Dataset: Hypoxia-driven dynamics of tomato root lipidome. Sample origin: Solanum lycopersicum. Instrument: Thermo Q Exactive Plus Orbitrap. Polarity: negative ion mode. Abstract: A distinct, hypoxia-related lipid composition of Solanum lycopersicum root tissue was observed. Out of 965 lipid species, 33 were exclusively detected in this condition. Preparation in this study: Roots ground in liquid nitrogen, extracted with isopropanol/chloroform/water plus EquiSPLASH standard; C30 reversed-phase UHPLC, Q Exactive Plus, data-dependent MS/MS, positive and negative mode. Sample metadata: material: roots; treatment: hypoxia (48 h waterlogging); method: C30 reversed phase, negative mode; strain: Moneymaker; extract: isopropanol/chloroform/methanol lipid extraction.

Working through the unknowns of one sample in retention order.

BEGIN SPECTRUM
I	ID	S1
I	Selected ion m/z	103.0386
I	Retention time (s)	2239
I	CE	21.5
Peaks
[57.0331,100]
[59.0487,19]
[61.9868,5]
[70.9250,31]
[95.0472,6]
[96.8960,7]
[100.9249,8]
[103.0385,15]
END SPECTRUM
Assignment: Losses from the precursor: CO2 to 59.0487, CH2O2 to 57.0331.

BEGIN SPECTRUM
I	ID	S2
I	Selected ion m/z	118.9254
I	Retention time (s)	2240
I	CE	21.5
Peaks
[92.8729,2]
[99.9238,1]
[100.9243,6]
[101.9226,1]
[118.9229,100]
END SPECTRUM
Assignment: Likely inorganic or metal-containing ion. Confidence 0.65. The spectrum may be mixed.

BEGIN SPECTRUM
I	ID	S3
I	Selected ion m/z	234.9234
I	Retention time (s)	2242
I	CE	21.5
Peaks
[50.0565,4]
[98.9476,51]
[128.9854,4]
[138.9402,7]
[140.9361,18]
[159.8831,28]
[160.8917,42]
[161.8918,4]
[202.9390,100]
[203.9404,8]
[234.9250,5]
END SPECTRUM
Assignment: Likely inorganic or metal-containing ion. Confidence 0.80. The spectrum may be mixed.

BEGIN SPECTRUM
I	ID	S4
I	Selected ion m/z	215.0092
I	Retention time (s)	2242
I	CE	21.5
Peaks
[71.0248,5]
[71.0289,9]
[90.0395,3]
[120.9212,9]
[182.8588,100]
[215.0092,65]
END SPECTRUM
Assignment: Likely inorganic or metal-containing ion. Confidence 0.65. The spectrum may be mixed.

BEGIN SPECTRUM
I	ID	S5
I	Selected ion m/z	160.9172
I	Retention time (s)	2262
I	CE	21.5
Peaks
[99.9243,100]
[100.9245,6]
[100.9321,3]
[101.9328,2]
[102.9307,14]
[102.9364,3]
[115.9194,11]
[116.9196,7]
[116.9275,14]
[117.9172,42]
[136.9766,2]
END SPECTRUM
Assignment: Likely inorganic or metal-containing ion. Confidence 0.80. The spectrum may be mixed.

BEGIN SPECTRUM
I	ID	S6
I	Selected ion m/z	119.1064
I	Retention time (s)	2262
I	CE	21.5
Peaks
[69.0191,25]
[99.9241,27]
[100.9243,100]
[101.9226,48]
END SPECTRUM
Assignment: Likely inorganic or metal-containing ion. This scan alone may not settle the call. Confidence 0.76. The spectrum may be mixed.

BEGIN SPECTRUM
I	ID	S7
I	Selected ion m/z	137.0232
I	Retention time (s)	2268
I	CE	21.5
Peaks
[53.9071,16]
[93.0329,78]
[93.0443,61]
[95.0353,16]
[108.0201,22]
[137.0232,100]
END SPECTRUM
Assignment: Losses from the precursor: CO2 to 93.0329. The spectrum may be mixed.

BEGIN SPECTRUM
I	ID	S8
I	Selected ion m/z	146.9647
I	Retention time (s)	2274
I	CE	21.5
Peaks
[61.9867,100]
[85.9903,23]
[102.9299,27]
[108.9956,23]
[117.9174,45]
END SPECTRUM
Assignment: Likely inorganic or metal-containing ion. Confidence 0.65. The spectrum may be mixed.

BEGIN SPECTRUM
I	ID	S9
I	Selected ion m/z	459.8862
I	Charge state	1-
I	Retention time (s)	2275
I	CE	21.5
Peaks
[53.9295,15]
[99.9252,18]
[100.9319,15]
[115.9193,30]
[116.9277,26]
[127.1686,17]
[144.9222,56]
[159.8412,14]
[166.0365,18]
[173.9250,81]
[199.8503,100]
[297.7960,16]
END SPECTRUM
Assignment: Likely inorganic or metal-containing ion. Confidence 0.80.

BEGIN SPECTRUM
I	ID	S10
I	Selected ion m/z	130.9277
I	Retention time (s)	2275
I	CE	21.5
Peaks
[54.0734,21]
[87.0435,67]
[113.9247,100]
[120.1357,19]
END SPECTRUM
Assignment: Likely inorganic or metal-containing ion. This scan alone may not settle the call. Confidence 0.78. The spectrum may be mixed.

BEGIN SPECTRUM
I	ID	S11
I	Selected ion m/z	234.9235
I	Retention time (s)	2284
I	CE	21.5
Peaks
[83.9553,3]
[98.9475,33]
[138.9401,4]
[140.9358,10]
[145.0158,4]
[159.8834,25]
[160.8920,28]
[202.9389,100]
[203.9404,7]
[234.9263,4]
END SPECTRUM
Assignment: Likely inorganic or metal-containing ion. Confidence 0.80. The spectrum may be mixed.

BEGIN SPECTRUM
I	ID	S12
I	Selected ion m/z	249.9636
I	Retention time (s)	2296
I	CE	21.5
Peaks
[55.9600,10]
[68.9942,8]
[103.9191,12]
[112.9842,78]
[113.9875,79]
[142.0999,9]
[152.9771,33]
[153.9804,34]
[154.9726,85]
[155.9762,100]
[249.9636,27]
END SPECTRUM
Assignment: Likely inorganic or metal-containing ion. Confidence 0.80.

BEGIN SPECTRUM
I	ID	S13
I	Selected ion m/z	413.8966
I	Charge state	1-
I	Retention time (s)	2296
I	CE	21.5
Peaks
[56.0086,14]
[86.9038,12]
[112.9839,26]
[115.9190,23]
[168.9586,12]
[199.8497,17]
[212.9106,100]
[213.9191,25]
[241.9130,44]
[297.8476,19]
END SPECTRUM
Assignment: Likely inorganic or metal-containing ion. Confidence 0.80.

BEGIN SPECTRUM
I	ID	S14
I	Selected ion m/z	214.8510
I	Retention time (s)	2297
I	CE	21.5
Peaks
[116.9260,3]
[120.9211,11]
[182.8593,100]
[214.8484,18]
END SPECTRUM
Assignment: Likely inorganic or metal-containing ion. This scan alone may not settle the call. Confidence 0.78. The spectrum may be mixed.

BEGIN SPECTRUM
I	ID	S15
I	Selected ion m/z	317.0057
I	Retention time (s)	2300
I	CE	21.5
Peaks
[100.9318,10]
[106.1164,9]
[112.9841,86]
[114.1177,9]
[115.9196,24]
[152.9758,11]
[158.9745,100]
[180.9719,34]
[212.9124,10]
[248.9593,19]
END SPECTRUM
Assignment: Likely inorganic or metal-containing ion. Confidence 0.80.
